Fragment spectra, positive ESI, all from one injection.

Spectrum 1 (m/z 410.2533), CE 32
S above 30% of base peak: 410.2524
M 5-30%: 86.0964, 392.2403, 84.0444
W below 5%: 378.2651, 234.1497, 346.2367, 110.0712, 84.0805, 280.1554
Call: The ion is C22H36NO6+. The spectrum may be mixed. RT = 8.3 min

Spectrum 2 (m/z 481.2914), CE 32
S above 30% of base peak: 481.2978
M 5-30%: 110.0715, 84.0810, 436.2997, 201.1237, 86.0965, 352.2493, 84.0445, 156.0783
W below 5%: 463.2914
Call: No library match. No confident formula. Losses from the precursor: C5H7NO3 to 352.2493. Fragments with one fitting formula: 110.0715 C5H8N3+, 86.0965 C5H12N+, 84.0810 C5H10N+, 84.0445 C4H6NO+. Often a marker: 110.0715 (histidine immonium), 86.0965 (leucine or isoleucine immonium), 84.0810 (lysine or pipecolate immonium); isomers are possible. The spectrum may be mixed. RT = 8.3 min

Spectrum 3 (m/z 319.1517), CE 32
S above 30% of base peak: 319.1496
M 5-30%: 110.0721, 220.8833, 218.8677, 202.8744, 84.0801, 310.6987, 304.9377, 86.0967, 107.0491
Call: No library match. No confident formula. Fragments with one fitting formula: 107.0491 C7H7O+, 86.0967 C5H12N+. Often a marker: 86.0967 (leucine or isoleucine immonium); isomers are possible. RT = 8.3 min

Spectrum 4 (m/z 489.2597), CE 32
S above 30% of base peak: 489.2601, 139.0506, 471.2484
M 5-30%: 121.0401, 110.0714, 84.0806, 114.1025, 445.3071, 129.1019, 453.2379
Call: Ion C26H37N2O7+, likely [M+H]+ of C26H36N2O7; structure open. Class: Prenol lipids. This scan alone may not settle the call. RT = 8.3 min.
Annotated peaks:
  84.0806 C5H10N+
  121.0401 C6H5N2O+
  129.1019 C6H13N2O+
  139.0506 C6H7N2O2+
  453.2379 C26H33N2O5+
  471.2484 C26H35N2O6+
  489.2601 C26H37N2O7+ (precursor)

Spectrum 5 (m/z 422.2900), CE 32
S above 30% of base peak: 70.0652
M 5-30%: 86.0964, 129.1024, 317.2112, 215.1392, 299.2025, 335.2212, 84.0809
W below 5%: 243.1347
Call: Tentative composition C24H40NO5+. This scan alone may not settle the call. RT = 8.3 min.
Annotated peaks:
  70.0652 C4H8N+
  84.0809 C5H10N+
  86.0964 C5H12N+
  317.2112 C20H29O3+
  335.2212 C20H31O4+

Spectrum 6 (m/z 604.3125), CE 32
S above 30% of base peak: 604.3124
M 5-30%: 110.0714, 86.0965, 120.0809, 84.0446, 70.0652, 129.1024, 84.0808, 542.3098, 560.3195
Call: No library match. Tentative formulas, best first: C33H42N5O6+ (score 0.20, explains 88%). Fragments with one fitting formula: 129.1024 C6H13N2O+, 120.0809 C8H10N+, 110.0714 C5H8N3+, 86.0965 C5H12N+, 84.0808 C5H10N+, 84.0446 C4H6NO+, 70.0652 C4H8N+. Often a marker: 120.0809 (phenylalanine immonium), 110.0714 (histidine immonium), 86.0965 (leucine or isoleucine immonium); isomers are possible. The spectrum may be mixed. RT = 8.3 min

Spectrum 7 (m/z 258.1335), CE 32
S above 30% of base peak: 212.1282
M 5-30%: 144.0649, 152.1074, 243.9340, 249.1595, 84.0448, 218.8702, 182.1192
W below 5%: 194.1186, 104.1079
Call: Ion C12H20NO5+, likely [M+H]+ of C12H19NO5; structure open. RT = 8.3 min.
Annotated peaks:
  84.0448 C4H6NO+
  104.1079 C5H14NO+
  144.0649 C6H10NO3+
  152.1074 C9H14NO+
  194.1186 C11H16NO2+
  212.1282 C11H18NO3+

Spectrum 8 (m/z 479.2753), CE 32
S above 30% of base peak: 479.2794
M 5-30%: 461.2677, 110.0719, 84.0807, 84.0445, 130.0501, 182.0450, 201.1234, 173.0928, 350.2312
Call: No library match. No confident formula. Fragments with one fitting formula: 173.0928 C7H13N2O3+, 130.0501 C5H8NO3+, 84.0807 C5H10N+, 84.0445 C4H6NO+. Often a marker: 84.0807 (lysine or pipecolate immonium), 84.0445 (glutamate or glutamine fragment); isomers are possible. RT = 8.3 min

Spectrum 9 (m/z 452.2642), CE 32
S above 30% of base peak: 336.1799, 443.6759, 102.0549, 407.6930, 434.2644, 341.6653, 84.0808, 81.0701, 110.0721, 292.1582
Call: Tentative composition C24H38NO7+. This scan alone may not settle the call. RT = 8.3 min.
Annotated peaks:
  81.0701 C6H9+
  84.0808 C5H10N+
  102.0549 C4H8NO2+
  336.1799 C18H26NO5+

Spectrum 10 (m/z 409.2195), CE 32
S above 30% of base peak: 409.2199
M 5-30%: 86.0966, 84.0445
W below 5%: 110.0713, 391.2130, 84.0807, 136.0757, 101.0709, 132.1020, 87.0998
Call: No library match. Tentative formulas, best first: C18H29N6O5+ (score 0.35, explains 82%). Fragments with one fitting formula: 136.0757 C8H10NO+, 132.1020 C6H14NO2+, 110.0713 C5H8N3+, 101.0709 C4H9N2O+, 86.0966 C5H12N+, 84.0807 C5H10N+, 84.0445 C4H6NO+. Often a marker: 136.0757 (tyrosine immonium), 110.0713 (histidine immonium), 86.0966 (leucine or isoleucine immonium); isomers are possible. The spectrum may be mixed. RT = 8.3 min

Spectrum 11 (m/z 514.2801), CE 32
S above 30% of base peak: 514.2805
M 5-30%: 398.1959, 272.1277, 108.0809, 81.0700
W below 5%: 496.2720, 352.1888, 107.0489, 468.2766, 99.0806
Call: Tentative composition C29H40NO7+. RT = 8.3 min.
Annotated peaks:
  81.0700 C6H9+
  99.0806 C6H11O+
  107.0489 C7H7O+
  108.0809 C7H10N+
  272.1277 C16H18NO3+
  352.1888 C19H28O6+•
  398.1959 C23H28NO5+
  468.2766 C28H38NO5+
  514.2805 C29H40NO7+ (precursor)

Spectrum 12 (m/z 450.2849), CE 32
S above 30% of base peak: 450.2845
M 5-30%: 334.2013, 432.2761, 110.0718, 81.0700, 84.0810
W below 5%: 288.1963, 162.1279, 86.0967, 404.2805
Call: Tentative composition C25H40NO6+. RT = 8.3 min.
Annotated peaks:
  81.0700 C6H9+
  84.0810 C5H10N+
  86.0967 C5H12N+
  162.1279 C11H16N+
  288.1963 C18H26NO2+
  334.2013 C19H28NO4+
  404.2805 C24H38NO4+
  432.2761 C25H38NO5+
  450.2845 C25H40NO6+ (precursor)

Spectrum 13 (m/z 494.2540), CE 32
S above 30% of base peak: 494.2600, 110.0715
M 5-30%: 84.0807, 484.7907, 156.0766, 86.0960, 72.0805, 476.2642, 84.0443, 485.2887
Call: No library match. No confident formula. Fragments with one fitting formula: 156.0766 C6H10N3O2+, 110.0715 C5H8N3+, 86.0960 C5H12N+, 84.0807 C5H10N+, 84.0443 C4H6NO+, 72.0805 C4H10N+. Often a marker: 110.0715 (histidine immonium), 86.0960 (leucine or isoleucine immonium), 84.0807 (lysine or pipecolate immonium); isomers are possible. RT = 8.3 min

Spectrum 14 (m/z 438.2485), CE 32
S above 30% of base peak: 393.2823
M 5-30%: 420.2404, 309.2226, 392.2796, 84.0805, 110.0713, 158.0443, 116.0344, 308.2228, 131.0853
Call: Tentative composition C23H36NO7+. This scan alone may not settle the call. The spectrum may be mixed. RT = 8.3 min

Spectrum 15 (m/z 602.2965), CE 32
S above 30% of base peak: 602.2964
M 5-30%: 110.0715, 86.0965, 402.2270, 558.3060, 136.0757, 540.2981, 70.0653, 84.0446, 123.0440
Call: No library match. No confident formula. Losses from the precursor: CO2 to 558.3060. Fragments with one fitting formula: 136.0757 C8H10NO+, 123.0440 C7H7O2+, 110.0715 C5H8N3+, 86.0965 C5H12N+, 84.0446 C4H6NO+, 70.0653 C4H8N+. Often a marker: 136.0757 (tyrosine immonium), 110.0715 (histidine immonium), 86.0965 (leucine or isoleucine immonium); isomers are possible. RT = 8.3 min

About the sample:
Organism or sample type: Homo sapiens
MS platform: Thermo Q Exactive HF-X Orbitrap
Preparation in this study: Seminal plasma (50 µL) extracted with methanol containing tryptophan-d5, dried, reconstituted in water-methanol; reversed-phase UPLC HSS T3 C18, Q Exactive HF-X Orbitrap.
Birth outcome: Not-live birth
Material: seminal plasma
Clinical group: low semen quality
Sample: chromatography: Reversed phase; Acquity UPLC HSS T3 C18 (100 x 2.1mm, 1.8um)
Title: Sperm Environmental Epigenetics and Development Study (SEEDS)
